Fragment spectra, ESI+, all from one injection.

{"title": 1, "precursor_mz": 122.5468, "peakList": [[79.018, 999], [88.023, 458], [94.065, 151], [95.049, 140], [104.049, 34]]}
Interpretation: Not annotated. tR 1.8 min.

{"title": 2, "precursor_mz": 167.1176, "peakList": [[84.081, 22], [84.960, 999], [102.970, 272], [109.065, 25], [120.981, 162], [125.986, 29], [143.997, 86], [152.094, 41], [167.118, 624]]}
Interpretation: Ion formula C9H15N2O+; adduct and structure open. A better scan would help confirm this. Some main peaks are unassigned, so the spectrum may be mixed. tR 1.9 min.

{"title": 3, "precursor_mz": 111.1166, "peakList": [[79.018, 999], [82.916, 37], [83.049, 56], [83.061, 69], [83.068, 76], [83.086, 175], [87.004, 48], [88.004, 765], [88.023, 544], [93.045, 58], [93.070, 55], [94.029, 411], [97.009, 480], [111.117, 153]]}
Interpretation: Ion formula C8H15+; adduct and structure open. A better scan would help confirm this. Some main peaks are unassigned, so the spectrum may be mixed. tR 1.9 min.

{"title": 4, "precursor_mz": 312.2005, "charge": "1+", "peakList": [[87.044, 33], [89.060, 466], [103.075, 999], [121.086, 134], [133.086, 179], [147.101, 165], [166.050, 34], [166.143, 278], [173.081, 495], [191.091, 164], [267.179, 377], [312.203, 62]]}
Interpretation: Best ion formula, uncertain: C13H30NO7+. The call may need more than this one scan. tR 1.9 min.
Ranked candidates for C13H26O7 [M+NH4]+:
  CC(=O)COCCOCCOCCOCCOCCO (0.12)
  something else (0.88)
Peaks:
  89.060 C4H9O2+
  103.075 C5H11O2+
  121.086 C5H13O3+
  133.086 C6H13O3+
  147.101 C7H15O3+
  267.179 C12H27O6+ (CH3NO lost)
  312.203 C13H30NO7+ (precursor)

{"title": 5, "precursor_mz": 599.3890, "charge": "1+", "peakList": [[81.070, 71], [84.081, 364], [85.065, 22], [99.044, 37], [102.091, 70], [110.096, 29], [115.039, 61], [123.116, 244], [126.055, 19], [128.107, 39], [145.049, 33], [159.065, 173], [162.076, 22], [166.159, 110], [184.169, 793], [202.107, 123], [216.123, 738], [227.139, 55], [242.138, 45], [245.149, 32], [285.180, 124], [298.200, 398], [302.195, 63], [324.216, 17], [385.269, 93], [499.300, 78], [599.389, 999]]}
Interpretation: Best ion formula, uncertain: C31H55N2O9+. tR 2.0 min.
Peaks:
  81.070 C6H9+
  84.081 C5H10N+
  99.044 C5H7O2+
  102.091 C5H12NO+
  115.039 C5H7O3+
  123.116 C9H15+
  128.107 C7H14NO+
  145.049 C6H9O4+
  159.065 C7H11O4+
  166.159 C11H20N+
  184.169 C11H22NO+
  202.107 C9H16NO4+
  216.123 C10H18NO4+
  227.139 C11H19N2O3+
  242.138 C12H20NO4+
  245.149 C11H21N2O4+
  285.180 C14H25N2O4+
  298.200 C16H28NO4+
  302.195 C15H28NO5+
  385.269 C20H37N2O5+
  499.300 C25H43N2O8+
  599.389 C31H55N2O9+ (precursor)

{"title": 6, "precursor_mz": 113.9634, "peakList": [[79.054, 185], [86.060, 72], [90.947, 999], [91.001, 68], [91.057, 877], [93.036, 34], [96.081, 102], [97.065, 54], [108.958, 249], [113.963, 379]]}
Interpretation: Unknown. tR 2.0 min.

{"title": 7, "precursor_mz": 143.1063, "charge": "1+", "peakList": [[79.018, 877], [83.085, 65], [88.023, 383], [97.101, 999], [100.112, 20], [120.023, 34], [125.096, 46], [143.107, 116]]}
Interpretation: C8H15O2+; most likely C8H14O2 as [M+H]+. No structure assigned. Some main peaks are unassigned, so the spectrum may be mixed. tR 2.1 min.

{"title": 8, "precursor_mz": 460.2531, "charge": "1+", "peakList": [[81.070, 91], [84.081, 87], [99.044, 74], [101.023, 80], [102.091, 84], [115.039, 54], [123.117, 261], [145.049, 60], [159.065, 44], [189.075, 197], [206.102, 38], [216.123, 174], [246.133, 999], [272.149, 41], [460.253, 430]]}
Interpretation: C22H38NO9+; most likely C22H37NO9 as [M+H]+. No structure assigned. tR 2.1 min.
Ranked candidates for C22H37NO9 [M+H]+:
  COC(=O)CCC(=O)OC1CC(C)(C)N(CCOC(=O)CCC(=O)OCCO)C(C)(C)C1 (in silico) (0.20)
  something else (0.80)
Peaks:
  81.070 C6H9+
  84.081 C5H10N+
  99.044 C5H7O2+
  101.023 C4H5O3+
  102.091 C5H12NO+
  115.039 C5H7O3+
  123.117 C9H15+
  145.049 C6H9O4+
  159.065 C7H11O4+
  189.075 C8H13O5+
  216.123 C10H18NO4+
  246.133 C11H20NO5+
  272.149 C13H22NO5+
  460.253 C22H38NO9+ (precursor)

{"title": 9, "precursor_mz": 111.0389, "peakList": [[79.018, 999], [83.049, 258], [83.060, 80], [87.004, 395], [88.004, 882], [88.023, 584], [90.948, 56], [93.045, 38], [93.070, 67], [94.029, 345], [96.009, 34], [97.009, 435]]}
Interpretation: Unassigned. tR 2.1 min.

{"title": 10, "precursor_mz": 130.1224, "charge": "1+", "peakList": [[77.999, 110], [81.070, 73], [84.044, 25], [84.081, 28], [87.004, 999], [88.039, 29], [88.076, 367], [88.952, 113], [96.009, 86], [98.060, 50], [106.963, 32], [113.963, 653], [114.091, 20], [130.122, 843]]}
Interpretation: C7H16NO+; most likely C7H15NO as [M+H]+. No structure assigned. Some main peaks are unassigned, so the spectrum may be mixed. tR 2.2 min.

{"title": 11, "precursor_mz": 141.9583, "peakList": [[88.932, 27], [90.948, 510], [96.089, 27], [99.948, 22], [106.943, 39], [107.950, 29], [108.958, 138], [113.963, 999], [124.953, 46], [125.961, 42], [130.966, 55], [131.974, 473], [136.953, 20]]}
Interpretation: Reads as inorganic or metal-containing ion. tR 2.2 min.

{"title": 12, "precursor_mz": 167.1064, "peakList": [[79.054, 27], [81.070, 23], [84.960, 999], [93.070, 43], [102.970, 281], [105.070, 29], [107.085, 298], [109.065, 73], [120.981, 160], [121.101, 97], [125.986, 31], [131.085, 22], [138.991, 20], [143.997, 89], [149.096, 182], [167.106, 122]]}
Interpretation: Ion formula C10H15O2+; adduct and structure open. May be an in-source fragment. Some main peaks are unassigned, so the spectrum may be mixed. tR 2.2 min.

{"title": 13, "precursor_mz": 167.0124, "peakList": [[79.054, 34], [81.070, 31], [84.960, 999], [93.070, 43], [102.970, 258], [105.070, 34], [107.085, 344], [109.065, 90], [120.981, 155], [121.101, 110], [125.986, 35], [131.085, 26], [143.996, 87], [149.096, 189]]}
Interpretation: Reads as inorganic or metal-containing ion. A better scan would help confirm this. tR 2.2 min.

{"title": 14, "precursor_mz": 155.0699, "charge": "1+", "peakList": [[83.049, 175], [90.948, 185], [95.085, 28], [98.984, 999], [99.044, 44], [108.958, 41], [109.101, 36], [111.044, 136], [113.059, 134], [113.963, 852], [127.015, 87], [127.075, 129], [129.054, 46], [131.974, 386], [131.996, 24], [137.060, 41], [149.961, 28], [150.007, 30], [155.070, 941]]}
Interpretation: Best ion formula, uncertain: C8H11O3+. May be an in-source fragment. Some main peaks are unassigned, so the spectrum may be mixed. tR 2.2 min.

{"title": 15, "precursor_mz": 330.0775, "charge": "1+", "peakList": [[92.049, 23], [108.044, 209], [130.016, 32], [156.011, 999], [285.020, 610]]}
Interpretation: Neutral losses: C2H7N to 285.020. By mass alone: 108.044 C6H6NO+. Ranked ion formulas (unconfirmed): C9H20N3O6S2+ (100% of fragment height); C17H16NO4S+ (94% of fragment height). tR 2.2 min.

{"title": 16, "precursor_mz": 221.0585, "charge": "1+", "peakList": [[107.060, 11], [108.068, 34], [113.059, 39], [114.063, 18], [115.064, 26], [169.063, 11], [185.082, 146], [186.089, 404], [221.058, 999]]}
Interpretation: Best ion formula, uncertain: C10H10ClN4+. tR 2.3 min.
Ranked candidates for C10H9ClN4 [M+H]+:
  4-N-(6-chloropyridazin-3-yl)benzene-1,4-diamine, Nc1ccc(Nc2ccc(Cl)nn2)cc1 (0.12)
  Nc1ccc(Nc2nccc(Cl)n2)cc1 (in silico) (0.03)
  something else (0.85)
Peaks:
  185.082 C10H9N4+ (HCl lost)
  186.089 C10H10N4+•
  221.058 C10H10ClN4+ (precursor)

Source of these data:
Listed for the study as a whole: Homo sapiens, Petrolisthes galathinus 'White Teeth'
Acquired on: Q Exactive
Sample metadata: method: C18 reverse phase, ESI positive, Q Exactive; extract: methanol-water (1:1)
Dataset: phase2 1000 teeth
MassIVE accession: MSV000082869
